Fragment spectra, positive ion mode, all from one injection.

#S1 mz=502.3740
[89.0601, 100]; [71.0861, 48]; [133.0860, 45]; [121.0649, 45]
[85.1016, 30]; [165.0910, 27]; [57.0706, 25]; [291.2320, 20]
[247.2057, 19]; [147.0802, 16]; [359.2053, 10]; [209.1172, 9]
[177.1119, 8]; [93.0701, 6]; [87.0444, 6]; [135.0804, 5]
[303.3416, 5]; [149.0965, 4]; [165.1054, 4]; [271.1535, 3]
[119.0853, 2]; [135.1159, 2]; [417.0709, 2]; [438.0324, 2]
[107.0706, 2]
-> [M+NH4]+ of C27H48O7; a weak lead is CCCCCCCCCc1ccc(OCCOCCOCCOCCOCCOCCO)cc1 or something close to it. Confidence 0.51. Eluted at 5.9 min.
Candidates for C27H48O7 [M+NH4]+, with the chance of each: CCCCCCC(C)(C)c1ccc(OCCOCCOCCOCCOCCOCCO)cc1: 21%; CCCCCCCCCc1ccc(OCCOCCOCCOCCOCCOCCO)cc1: 14%; none of these: 65%
Peaks: 247.2057 C17H27O+; 209.1172 C12H17O3+; 165.0910 C10H13O2+; 149.0965 C10H13O+; 147.0802 C10H11O+; 135.0804 C9H11O+; 121.0649 C8H9O+; 93.0701 C7H9+; 87.0444 C4H7O2+; 85.1016 C6H13+; 71.0861 C5H11+; 57.0706 C4H9+

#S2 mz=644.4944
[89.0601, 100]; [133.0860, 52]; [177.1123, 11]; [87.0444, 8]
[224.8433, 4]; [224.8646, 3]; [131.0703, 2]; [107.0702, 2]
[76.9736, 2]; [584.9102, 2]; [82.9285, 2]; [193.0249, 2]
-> Likely formula C32H66O11 ([M+NH4]+, ion C32H70NO11+). Confidence 0.88. Eluted at 5.9 min.
Candidates for C32H66O11 [M+NH4]+, with the chance of each: CCCCCCCCCCCCOCCOCCOCCOCCOCCOCCOCCOCCOCCOCCO: 37%; CC(C)CC(C)CC(CC(C)C)OCCOCCOCCOCCOCCOCCOCCOCCOCCOCCO: 6%; CCCCCCCCCCC(C)OCCOCCOCCOCCOCCOCCOCCOCCOCCOCCO (in silico): 4%; none of these: 53%
Peaks: 177.1123 C8H17O4+; 133.0860 C6H13O3+; 89.0601 C4H9O2+; 87.0444 C4H7O2+

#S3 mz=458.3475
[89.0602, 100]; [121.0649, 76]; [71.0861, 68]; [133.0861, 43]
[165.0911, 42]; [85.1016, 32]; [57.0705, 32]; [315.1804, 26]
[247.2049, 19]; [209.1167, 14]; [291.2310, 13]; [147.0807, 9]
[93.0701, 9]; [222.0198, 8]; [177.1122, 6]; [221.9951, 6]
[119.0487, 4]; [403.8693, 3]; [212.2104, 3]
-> [M+NH4]+ of C25H44O6; a weak lead is CCCCCCCCCc1ccc(OCCOCCOCCOCCOCCO)cc1 or something close to it. Confidence 0.51. Eluted at 5.9 min.
Candidates for C25H44O6 [M+NH4]+, with the chance of each: CCCCCCCCCc1ccc(OCCOCCOCCOCCOCCO)cc1: 17%; CCCCCCC(C)(C)c1ccc(OCCOCCOCCOCCOCCO)cc1: 13%; none of these: 70%
Peaks: 315.1804 C16H27O6+; 247.2049 C17H27O+; 209.1167 C12H17O3+; 165.0911 C10H13O2+; 147.0807 C10H11O+; 121.0649 C8H9O+; 93.0701 C7H9+; 85.1016 C6H13+; 71.0861 C5H11+; 57.0705 C4H9+

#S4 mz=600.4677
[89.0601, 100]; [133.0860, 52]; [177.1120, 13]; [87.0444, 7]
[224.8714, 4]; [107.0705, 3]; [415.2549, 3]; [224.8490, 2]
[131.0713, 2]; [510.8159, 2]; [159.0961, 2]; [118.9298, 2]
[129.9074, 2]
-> Likely Polidocanol, CCCCCCCCCCCCOCCOCCOCCOCCOCCOCCOCCOCCOCCO or a close isomer (C30H62O10, [M+NH4]+). Confidence 0.85. Eluted at 5.9 min.
Candidates for C30H62O10 [M+NH4]+, with the chance of each: Polidocanol, CCCCCCCCCCCCOCCOCCOCCOCCOCCOCCOCCOCCOCCO: 85%; none of these: 15%
Peaks: 177.1120 C8H17O4+; 133.0860 C6H13O3+; 89.0601 C4H9O2+; 87.0444 C4H7O2+

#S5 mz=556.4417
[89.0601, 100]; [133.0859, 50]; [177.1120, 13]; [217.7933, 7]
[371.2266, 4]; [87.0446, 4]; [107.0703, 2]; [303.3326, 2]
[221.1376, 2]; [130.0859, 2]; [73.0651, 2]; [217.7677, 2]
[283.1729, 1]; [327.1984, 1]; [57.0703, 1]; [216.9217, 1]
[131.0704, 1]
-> Likely Octaethylene glycol monododecyl ether, CCCCCCCCCCCCOCCOCCOCCOCCOCCOCCOCCOCCO or a close isomer (C28H58O9, [M+NH4]+). Class: Organooxygen compounds. Confidence 0.73. Eluted at 5.9 min.
Candidates for C28H58O9 [M+NH4]+, with the chance of each: Octaethylene glycol monododecyl ether, CCCCCCCCCCCCOCCOCCOCCOCCOCCOCCOCCOCCO: 73%; none of these: 27%
Peaks: 177.1120 C8H17O4+; 133.0859 C6H13O3+; 89.0601 C4H9O2+

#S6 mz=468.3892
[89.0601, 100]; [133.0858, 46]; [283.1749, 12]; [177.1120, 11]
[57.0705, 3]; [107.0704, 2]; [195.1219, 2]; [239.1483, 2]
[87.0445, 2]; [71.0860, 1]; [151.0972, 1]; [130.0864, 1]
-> Likely formula C24H50O7 ([M+NH4]+, ion C24H54NO7+). Confidence 0.89. Eluted at 5.9 min.
Candidates for C24H50O7 [M+NH4]+, with the chance of each: Hexaethylene glycol monododecyl ether, CCCCCCCCCCCCOCCOCCOCCOCCOCCOCCO: 15%; CCCCCCCCCCC(C)OCCOCCOCCOCCOCCOCCO (in silico): 5%; CCCCCCCC(CCCC)OCCOCCOCCOCCOCCOCCO: 4%; none of these: 76%
Peaks: 283.1749 C12H27O7+

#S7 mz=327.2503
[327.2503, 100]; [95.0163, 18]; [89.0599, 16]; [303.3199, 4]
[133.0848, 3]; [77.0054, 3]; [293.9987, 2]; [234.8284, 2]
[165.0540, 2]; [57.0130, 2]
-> Best ion formula, uncertain: C17H36NaO4+. This ion alone may not settle the call. Eluted at 5.9 min.

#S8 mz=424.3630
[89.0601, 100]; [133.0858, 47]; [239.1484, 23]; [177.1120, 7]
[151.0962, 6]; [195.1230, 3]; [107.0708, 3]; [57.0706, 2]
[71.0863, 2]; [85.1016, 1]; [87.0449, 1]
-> Likely Laureth-5, CCCCCCCCCCCCOCCOCCOCCOCCOCCO or a close isomer (C22H46O6, [M+NH4]+). Confidence 0.78. Eluted at 5.9 min.
Candidates for C22H46O6 [M+NH4]+, with the chance of each: Laureth-5, CCCCCCCCCCCCOCCOCCOCCOCCOCCO: 49%; CCCCCCCCCCC(C)OCCOCCOCCOCCOCCO: 17%; CCCCCCCCCC(CC)OCCOCCOCCOCCOCCO: 9%; CCCCCCCC(CCCC)OCCOCCOCCOCCOCCO: 4%; none of these: 21%
Peaks: 239.1484 C10H23O6+; 151.0962 C6H15O4+

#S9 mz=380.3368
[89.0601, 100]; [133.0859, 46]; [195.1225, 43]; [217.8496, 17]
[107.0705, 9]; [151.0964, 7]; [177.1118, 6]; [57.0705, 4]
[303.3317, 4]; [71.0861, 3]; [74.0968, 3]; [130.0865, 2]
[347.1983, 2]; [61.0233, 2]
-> [M+NH4]+ of C20H42O5; a weak lead is 3,6,9,12-Tetraoxatetracosan-1-ol, CCCCCCCCCCCCOCCOCCOCCOCCO or something close to it. Class: Organooxygen compounds. Confidence 0.68. Eluted at 5.9 min.
Candidates for C20H42O5 [M+NH4]+, with the chance of each: 3,6,9,12-Tetraoxatetracosan-1-ol, CCCCCCCCCCCCOCCOCCOCCOCCO: 68%; 2-[2-[2-(2-dodecan-2-yloxyethoxy)ethoxy]ethoxy]ethanol, CCCCCCCCCCC(C)OCCOCCOCCOCCO: 9%; 2-[2-[2-(2-dodecan-3-yloxyethoxy)ethoxy]ethoxy]ethanol, CCCCCCCCCC(CC)OCCOCCOCCOCCO: 6%; none of these: 17%
Peaks: 195.1225 C8H19O5+; 151.0964 C6H15O4+; 107.0705 C4H11O3+

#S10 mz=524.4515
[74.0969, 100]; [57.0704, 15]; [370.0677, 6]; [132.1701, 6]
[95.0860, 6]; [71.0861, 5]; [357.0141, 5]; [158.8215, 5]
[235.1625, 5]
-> Small ions: 95.0860 C7H11+, 74.0969 C4H12N+, 57.0704 C4H9+. No confident formula. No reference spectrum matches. Eluted at 5.9 min.

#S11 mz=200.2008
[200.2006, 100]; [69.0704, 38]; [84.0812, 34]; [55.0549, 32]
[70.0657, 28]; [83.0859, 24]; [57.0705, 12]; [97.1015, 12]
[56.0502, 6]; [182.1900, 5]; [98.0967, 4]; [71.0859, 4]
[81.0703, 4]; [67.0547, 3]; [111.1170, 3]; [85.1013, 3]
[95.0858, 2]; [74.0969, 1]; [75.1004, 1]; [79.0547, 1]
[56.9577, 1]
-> Likely formula C12H25NO ([M+H]+, ion C12H26NO+). Confidence 0.87. Eluted at 5.9 min.
Peaks: 200.2006 precursor; 182.1900 C12H24N+ (H2O lost); 111.1170 C8H15+ (C4H11NO lost); 98.0967 C6H12N+; 97.1015 C7H13+; 95.0858 C7H11+; 85.1013 C6H13+; 84.0812 C5H10N+; 83.0859 C6H11+; 81.0703 C6H9+; 71.0859 C5H11+; 70.0657 C4H8N+; 69.0704 C5H9+; 67.0547 C5H7+; 57.0705 C4H9+; 56.0502 C3H6N+; 55.0549 C4H7+

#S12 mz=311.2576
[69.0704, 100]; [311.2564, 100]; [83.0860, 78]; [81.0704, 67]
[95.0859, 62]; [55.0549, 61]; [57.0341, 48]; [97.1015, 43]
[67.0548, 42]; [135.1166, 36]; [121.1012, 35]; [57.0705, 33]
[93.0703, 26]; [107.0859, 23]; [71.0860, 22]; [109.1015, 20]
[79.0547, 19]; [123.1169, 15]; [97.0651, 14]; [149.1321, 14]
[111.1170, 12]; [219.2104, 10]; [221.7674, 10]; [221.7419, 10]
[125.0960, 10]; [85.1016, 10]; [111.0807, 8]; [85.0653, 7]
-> Likely formula C19H36O4 ([M+H-H2O]+, ion C19H35O3+). Confidence 0.89. Eluted at 5.9 min.
Peaks: 311.2564 precursor; 219.2104 C16H27+ (C3H8O3 lost); 149.1321 C11H17+; 135.1166 C10H15+; 125.0960 C8H13O+; 123.1169 C9H15+; 121.1012 C9H13+; 111.1170 C8H15+; 111.0807 C7H11O+; 109.1015 C8H13+; 107.0859 C8H11+; 97.1015 C7H13+; 97.0651 C6H9O+; 95.0859 C7H11+; 93.0703 C7H9+; 85.1016 C6H13+; 85.0653 C5H9O+; 83.0860 C6H11+; 81.0704 C6H9+; 79.0547 C6H7+; 71.0860 C5H11+; 69.0704 C5H9+; 67.0548 C5H7+; 57.0705 C4H9+; 57.0341 C3H5O+; 55.0549 C4H7+

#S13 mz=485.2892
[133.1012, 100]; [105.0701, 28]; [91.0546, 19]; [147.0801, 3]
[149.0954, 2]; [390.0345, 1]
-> Likely CCCc1ccc(C2OC(C(O)CO)C3OC(c4ccc(CCC)cc4)OC(CCC)C3O2)cc1 (C29H40O6, [M+H]+). Confidence 0.87. Eluted at 5.9 min.
Candidates for C29H40O6 [M+H]+, with the chance of each: CCCc1ccc(C2OC(C(O)CO)C3OC(c4ccc(CCC)cc4)OC(CCC)C3O2)cc1: 87%; none of these: 13%
Peaks: 133.1012 C10H13+; 105.0701 C8H9+; 91.0546 C7H7+ benzyl/tropylium

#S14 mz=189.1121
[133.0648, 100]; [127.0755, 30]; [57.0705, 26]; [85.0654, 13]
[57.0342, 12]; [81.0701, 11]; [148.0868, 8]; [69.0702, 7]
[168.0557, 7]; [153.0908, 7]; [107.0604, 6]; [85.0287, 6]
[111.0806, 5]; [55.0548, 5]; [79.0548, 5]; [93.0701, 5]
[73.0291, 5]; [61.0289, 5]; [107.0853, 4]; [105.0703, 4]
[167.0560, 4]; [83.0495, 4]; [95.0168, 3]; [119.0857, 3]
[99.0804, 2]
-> Composition C9H17O4+; not identified further. Eluted at 6.0 min.

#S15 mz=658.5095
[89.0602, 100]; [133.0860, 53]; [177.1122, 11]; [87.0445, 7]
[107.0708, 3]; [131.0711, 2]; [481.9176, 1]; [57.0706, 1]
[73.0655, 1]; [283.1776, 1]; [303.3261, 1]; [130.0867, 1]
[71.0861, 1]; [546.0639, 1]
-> Likely formula C33H68O11 ([M+NH4]+, ion C33H72NO11+). Confidence 0.78. Eluted at 6.0 min.
Candidates for C33H68O11 [M+NH4]+, with the chance of each: C13-Alcohol-10-ethoxylate, CCCCCCCCCCCCCOCCOCCOCCOCCOCCOCCOCCOCCOCCOCCO: 23%; CCCCCCCCCCCC(C)OCCOCCOCCOCCOCCOCCOCCOCCOCCOCCO: 20%; CC(C)CCCCCCCCCCOCCOCCOCCOCCOCCOCCOCCOCCOCCOCCO: 5%; none of these: 52%
Peaks: 177.1122 C8H17O4+; 133.0860 C6H13O3+; 89.0602 C4H9O2+; 87.0445 C4H7O2+

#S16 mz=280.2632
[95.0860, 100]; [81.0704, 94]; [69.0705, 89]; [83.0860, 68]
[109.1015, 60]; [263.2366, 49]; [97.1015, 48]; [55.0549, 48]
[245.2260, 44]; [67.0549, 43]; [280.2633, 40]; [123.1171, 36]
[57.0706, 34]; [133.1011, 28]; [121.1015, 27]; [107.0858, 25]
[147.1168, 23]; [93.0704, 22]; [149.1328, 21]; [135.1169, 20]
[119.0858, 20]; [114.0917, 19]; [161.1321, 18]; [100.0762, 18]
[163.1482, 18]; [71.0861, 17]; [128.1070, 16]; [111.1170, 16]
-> A weak lead: FA 18:2 amide, C18H33NO, [M+H]+. Confidence 0.66. Eluted at 6.0 min.
Peaks: 280.2633 precursor; 263.2366 C18H31O+ (NH3 lost); 245.2260 C18H29+ (H2O + NH3 lost); 163.1482 C12H19+; 149.1328 C11H17+; 147.1168 C11H15+; 135.1169 C10H15+; 133.1011 C10H13+; 128.1070 C7H14NO+; 123.1171 C9H15+; 121.1015 C9H13+; 119.0858 C9H11+; 114.0917 C6H12NO+; 111.1170 C8H15+; 109.1015 C8H13+; 107.0858 C8H11+; 100.0762 C5H10NO+; 97.1015 C7H13+; 95.0860 C7H11+; 93.0704 C7H9+; 83.0860 C6H11+; 81.0704 C6H9+; 71.0861 C5H11+; 69.0705 C5H9+; 67.0549 C5H7+; 57.0706 C4H9+; 55.0549 C4H7+

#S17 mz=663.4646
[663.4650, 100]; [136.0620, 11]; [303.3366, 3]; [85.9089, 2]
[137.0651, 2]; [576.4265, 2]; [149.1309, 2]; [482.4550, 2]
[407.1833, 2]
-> Composition C33H68NaO11+; not identified further. This ion alone may not settle the call. Eluted at 6.0 min.

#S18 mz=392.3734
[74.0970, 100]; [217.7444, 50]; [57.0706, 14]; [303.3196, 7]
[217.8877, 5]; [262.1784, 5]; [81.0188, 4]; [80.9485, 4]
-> Best ion formula, uncertain: C22H50NO4+. Class: Organooxygen compounds. A better scan would help confirm this. Confidence 0.87. Eluted at 6.0 min.
Peaks: 81.0188 CH5O4+; 57.0706 C4H9+

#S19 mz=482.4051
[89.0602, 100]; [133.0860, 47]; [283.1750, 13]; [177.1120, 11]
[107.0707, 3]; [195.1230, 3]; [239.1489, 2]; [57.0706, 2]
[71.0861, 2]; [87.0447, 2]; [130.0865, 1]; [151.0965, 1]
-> Likely formula C25H52O7 ([M+NH4]+, ion C25H56NO7+). Class: Organooxygen compounds. Confidence 0.89. Eluted at 6.0 min.
Candidates for C25H52O7 [M+NH4]+, with the chance of each: CCCCCCCCCCCCCOCCOCCOCCOCCOCCOCCO: 27%; CCCCCCCCCCCC(C)OCCOCCOCCOCCOCCOCCO (in silico): 8%; none of these: 65%
Peaks: 283.1750 C12H27O7+

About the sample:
Source: Escherichia coli
Acquired on: Q Exactive HF
Study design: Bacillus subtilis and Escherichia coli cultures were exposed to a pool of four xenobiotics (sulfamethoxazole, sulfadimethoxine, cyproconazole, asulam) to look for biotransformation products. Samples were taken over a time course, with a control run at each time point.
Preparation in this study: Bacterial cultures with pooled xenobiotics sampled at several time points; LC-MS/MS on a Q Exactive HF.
Run details: method: Q Exactive HF; time: time point 5
Project: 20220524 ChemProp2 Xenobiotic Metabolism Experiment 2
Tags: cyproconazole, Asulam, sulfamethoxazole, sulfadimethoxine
